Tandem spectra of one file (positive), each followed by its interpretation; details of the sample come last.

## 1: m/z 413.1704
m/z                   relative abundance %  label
190.0861              100                   C11H12NO2+
238.1437              42                    C13H20NO3+
226.1434              29                    C12H20NO3+
413.1678              25                    precursor
381.1829              21
108.0809              20                    C7H10N+
162.0911              18                    C10H12NO+
174.0912              18                    C11H12NO+
110.0964              15                    C7H12N+
271.1442              14                    C16H19N2O2+
-> Best ion formula, uncertain: C22H25N2O6+. Confidence 0.56. tR 843 s.

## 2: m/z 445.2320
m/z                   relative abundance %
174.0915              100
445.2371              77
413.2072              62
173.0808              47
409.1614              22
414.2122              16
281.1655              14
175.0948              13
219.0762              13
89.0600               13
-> Mass differences fit CH4O to 413.2072. Small ions: 89.0600 C4H9O2+. Tentative formulas, best first: C24H33N2O6+ 0.09. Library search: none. tR 844 s.

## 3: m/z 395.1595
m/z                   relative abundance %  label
395.1591              100                   precursor
281.1284              46                    C17H17N2O2+
293.1277              44                    C18H17N2O2+
335.1391              26                    C20H19N2O3+
275.1179              23                    C18H15N2O+
303.1124              22                    C19H15N2O2+
331.1078              16                    C20H15N2O3+
363.1339              15                    C21H19N2O4+
353.1494              12                    C20H21N2O4+
332.1125              10
-> Likely formula C22H22N2O5 ([M+H]+, ion C22H23N2O5+). Confidence 0.82. tR 845 s.

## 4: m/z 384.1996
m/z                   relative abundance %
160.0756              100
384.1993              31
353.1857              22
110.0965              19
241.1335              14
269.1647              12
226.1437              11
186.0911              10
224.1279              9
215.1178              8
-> Likely formula C22H26N2O4 ([M+H]+, ion C22H27N2O4+). The selected precursor is its M+1 isotope peak. Confidence 0.86. tR 846 s.

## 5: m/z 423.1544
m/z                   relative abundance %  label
423.1546              100                   precursor
359.1024              29                    C21H15N2O4+
391.1281              21                    C22H19N2O5+
215.0812              16                    C12H11N2O2+
331.1072              13                    C20H15N2O3+
303.1125              9                     C19H15N2O2+
360.1081              8
407.1236              8                     C22H19N2O6+
363.1328              7                     C21H19N2O4+
392.1316              7
-> Likely formula C23H22N2O6 ([M+H]+, ion C23H23N2O6+). Confidence 0.79. tR 848 s.

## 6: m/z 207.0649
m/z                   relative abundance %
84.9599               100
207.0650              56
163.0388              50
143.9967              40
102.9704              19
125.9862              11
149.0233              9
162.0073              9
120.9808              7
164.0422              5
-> Probably not a sample metabolite as such: calcium adduct ion, CaC5H15N2O4+. Confidence 0.91. tR 848 s.

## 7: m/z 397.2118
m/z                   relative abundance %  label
397.2097              100                   precursor
339.1334              75                    C19H19N2O4+
395.1980              22
311.1390              21                    C18H19N2O3+
381.1407              21
353.1852              16                    C21H25N2O3+
295.1438              16                    C18H19N2O2+
227.1175              13                    C14H15N2O+
136.0755              9                     C8H10NO+
281.1633              9                     C15H23NO4+•
-> Best ion formula, uncertain: C23H29N2O4+. Confidence 0.55. tR 849 s.

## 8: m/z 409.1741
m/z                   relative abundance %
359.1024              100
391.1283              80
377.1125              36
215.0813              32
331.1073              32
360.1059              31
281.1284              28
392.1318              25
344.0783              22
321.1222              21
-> Best ion formula, uncertain: C23H25N2O5+. This ion alone may not settle the call. tR 850 s.

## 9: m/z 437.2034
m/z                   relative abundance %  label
437.2053              100                   precursor
419.1937              26                    C23H28N2NaO4+
417.1774              18
406.1878              9                     C22H27N2NaO4+•
418.1827              7
420.1996              5
397.2120              4
395.1985              4                     C23H27N2O4+
283.1780              3                     C16H24N2NaO+
237.1019              3                     C15H13N2O+
-> [M+Na]+ of C23H30N2O5; probably 7-Hydroxymitragynine, CCC1CN2CCC3(O)C(=Nc4cccc(OC)c43)C2CC1C(=COC)C(=O)OC or a near isomer. This ion alone may not settle the call. Confidence 0.88. tR 850 s.

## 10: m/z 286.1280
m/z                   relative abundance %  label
207.0651              100                   C11H11O4+
163.0388              51
208.0687              13
164.0417              5
269.1018              5                     C13H17O6+
89.0599               3
-> Best ion formula, uncertain: C13H20NO6+. Confidence 0.59. tR 851 s.

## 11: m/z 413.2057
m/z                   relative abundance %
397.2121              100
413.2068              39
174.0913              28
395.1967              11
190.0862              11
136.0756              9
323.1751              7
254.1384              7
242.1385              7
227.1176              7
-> Likely formula C23H28N2O5 ([M+H]+, ion C23H29N2O5+). tR 851 s.

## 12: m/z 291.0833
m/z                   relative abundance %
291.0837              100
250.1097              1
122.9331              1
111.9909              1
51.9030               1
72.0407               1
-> Composition C13H16NaO6+; not identified further. This ion alone may not settle the call. tR 855 s.

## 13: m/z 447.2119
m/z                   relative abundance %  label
447.2130              100                   precursor
226.1437              14                    C12H20NO3+
84.0811               11                    C5H10N+
222.0751              11                    C11H12NO4+
429.1987              10
174.0918              9                     C11H12NO+
254.1393              9                     C13H20NO4+
110.0966              7                     C7H12N+
371.1971              7                     C21H27N2O4+
95.0495               7                     C6H7O+
-> Best ion formula, uncertain: C23H31N2O7+. Confidence 0.81. tR 856 s.

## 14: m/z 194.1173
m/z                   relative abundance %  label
194.1175              100                   precursor
135.0440              52                    C8H7O2+
89.0599               21
58.0656               15                    C3H8N+
71.9522               9
133.0860              5
130.9888              5
136.0473              5
107.9600              2
112.9784              2
-> Best ion formula, uncertain: C11H16NO2+. The call may need more than this one scan. Confidence 0.82. tR 857 s.
Candidates, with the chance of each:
0.18 (4-carboxyphenyl)methyl-trimethylazanium, C[N+](C)(C)Cc1ccc(C(=O)O)cc1 as [M]+
0.13 (3-carboxyphenyl)methyl-trimethylazanium, C[N+](C)(C)Cc1cccc(C(=O)O)c1 as [M]+
0.04 1,3-Benzodioxolylbutanamine, CCC(N)Cc1ccc2c(c1)OCO2 as [M+H]+
0.65 none of these

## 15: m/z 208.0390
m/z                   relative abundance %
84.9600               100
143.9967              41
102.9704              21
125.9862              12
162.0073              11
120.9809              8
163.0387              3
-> Probably not a sample metabolite as such: calcium adduct ion, CaC7H10N3O2+. Confidence 0.80. tR 858 s.

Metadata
Organism or sample type: Mitragyna speciosa
MS platform: Q Exactive Plus
Strain: red vein
Material: leaf
Method: positive mode, Q Exactive Plus
Title: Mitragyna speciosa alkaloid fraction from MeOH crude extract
Tags: Natural Product
Repository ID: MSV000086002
